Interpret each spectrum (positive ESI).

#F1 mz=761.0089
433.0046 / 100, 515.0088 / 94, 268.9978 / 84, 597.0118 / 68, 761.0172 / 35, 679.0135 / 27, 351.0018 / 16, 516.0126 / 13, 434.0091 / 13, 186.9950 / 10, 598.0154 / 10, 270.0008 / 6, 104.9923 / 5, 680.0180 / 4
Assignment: Probably not a sample metabolite as such: salt cluster ion, C18H27O18Na10+. This scan alone may not settle the call. (p = 0.85). tR 1057 s. Energy setting: 20.

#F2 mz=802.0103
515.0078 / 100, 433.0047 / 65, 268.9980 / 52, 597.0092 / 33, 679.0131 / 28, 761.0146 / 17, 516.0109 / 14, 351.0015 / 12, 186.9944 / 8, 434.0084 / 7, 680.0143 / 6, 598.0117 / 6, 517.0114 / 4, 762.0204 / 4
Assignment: Reads as multiply charged ion. Another ion of the same compound would help confirm this. (p = 0.90). tR 1057 s. Energy setting: 20.

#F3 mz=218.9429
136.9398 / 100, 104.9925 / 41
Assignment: Probably not a sample metabolite as such: salt cluster ion, C2H6O6PNaK+. This scan alone may not settle the call. (p = 0.95). tR 1079 s. Energy setting: 20.

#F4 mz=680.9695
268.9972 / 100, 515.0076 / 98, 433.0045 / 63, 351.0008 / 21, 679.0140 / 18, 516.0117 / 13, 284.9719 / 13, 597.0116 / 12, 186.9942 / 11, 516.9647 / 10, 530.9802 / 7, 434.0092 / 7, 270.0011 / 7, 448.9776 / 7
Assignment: Probably not a sample metabolite as such: salt cluster ion, C13H22O18PNa8+. (p = 0.84). tR 1079 s. Energy setting: 20.

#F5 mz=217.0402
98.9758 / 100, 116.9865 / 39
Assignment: Reads as inorganic or metal-containing ion. This scan alone may not settle the call. (p = 0.76). tR 1388 s. Energy setting: 20.

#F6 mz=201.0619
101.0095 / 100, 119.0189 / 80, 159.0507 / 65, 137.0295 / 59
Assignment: Probably not a sample metabolite as such: magnesium adduct ion, MgC7H13O5+. (p = 0.70). tR 1585 s. Energy setting: 20.

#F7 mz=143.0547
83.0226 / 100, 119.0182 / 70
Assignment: Probably not a sample metabolite as such: magnesium adduct ion, MgC3H9N3O2+. (p = 0.69). tR 1620 s. Energy setting: 20.

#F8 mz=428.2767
313.2726 / 100, 393.2399 / 90 [C19H38O6P+ loss of H2O + NH3], 155.0099 / 31 [C3H8O5P+]
Assignment: Ion formula C19H43NO7P+; adduct and structure open. Likely class: Glycerophospholipids. (p = 0.98). tR 1651 s. Energy setting: 20.

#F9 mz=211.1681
95.0856 / 100 [C7H11+], 67.0537 / 88 [C5H7+]
Assignment: Ion formula C13H23O2+; adduct and structure open. Another ion of the same compound would help confirm this. (p = 0.93). tR 1662 s. Energy setting: 20.

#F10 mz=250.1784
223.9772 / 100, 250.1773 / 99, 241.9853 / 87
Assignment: Ion formula C13H25NNaO2+; adduct and structure open. Another ion of the same compound would help confirm this. Much of the strong signal is not assigned to this ion. tR 1706 s. Energy setting: 20.

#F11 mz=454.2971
337.2721 / 100, 419.2549 / 97 [C21H40O6P+ loss of H2O + NH3], 339.2902 / 79, 155.0088 / 79 [C3H8O5P+], 417.2364 / 52, 98.9845 / 51 [H4O4P+]
Assignment: Tentative composition C21H45NO7P+. (p = 0.75). tR 1759 s. Energy setting: 20.

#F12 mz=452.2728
337.2740 / 100, 339.2886 / 95, 419.2535 / 81, 155.0093 / 81 [C3H8O5P+], 417.2397 / 79 [C21H38O6P+ loss of H2O + NH3], 263.2354 / 55 [C18H31O+]
Assignment: Tentative composition C21H43NO7P+. (p = 0.65). tR 1761 s. Energy setting: 20.

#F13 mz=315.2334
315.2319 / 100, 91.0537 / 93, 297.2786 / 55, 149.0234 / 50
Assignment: Tentative composition C21H31O2+. tR 1773 s. Energy setting: 20.

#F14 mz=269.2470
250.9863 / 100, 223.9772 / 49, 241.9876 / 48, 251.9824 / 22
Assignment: Reads as inorganic or metal-containing ion. (p = 0.80). tR 1801 s. Energy setting: 20.

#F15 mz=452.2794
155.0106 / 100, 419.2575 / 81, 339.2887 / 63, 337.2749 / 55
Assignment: Tentative composition C21H43NO7P+. (p = 0.53). tR 1919 s. Energy setting: 20.

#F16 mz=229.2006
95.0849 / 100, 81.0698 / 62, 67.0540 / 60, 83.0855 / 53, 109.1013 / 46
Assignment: Tentative composition C13H26NO2+. What was isolated is the M+1 isotope of that ion. (p = 0.67). tR 2022 s. Energy setting: 20.

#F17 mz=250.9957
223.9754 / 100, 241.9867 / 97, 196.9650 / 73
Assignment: Reads as inorganic or metal-containing ion. This scan alone may not settle the call. (p = 0.67). tR 2024 s. Energy setting: 20.

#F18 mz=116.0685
72.0806 / 100 [C4H10N+ loss of CO2], 70.0651 / 39 [C4H8N+ loss of CH2O2], 114.0651 / 20
Assignment: Likely formula C5H9NO2 ([M+H]+, ion C5H10NO2+). (p = 0.91). tR 2038 s. Energy setting: 20.
Ranked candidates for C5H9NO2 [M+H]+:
  33% Proline, O=C(O)C1CCCN1
  4% Allylglycine, C=CCC(N)C(=O)O
  63% other

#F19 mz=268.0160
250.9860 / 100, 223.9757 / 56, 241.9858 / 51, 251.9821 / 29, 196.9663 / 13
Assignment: Reads as inorganic or metal-containing ion. (p = 0.80). tR 2072 s. Energy setting: 20.

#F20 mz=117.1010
72.0806 / 100 [C4H10N+ loss of CH3NO], 70.0652 / 17 [C4H8N+ loss of CH5NO]
Assignment: Likely formula C5H12N2O ([M+H]+, ion C5H13N2O+). (p = 0.88). tR 2097 s. Energy setting: 20.

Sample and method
Organism: Homo sapiens
Instrument: Bruker Impact II QqTOF
Study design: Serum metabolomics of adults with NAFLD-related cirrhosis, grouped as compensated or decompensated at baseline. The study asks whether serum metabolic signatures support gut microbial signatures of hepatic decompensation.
Material: serum
Clinical group: decompensated NAFLD-related cirrhosis
Method: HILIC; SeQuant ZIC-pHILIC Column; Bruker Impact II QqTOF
This injection: chromatography: HILIC; SeQuant ZIC-pHILIC Column
Title: Cirrhosis-related metabolomics study
Repository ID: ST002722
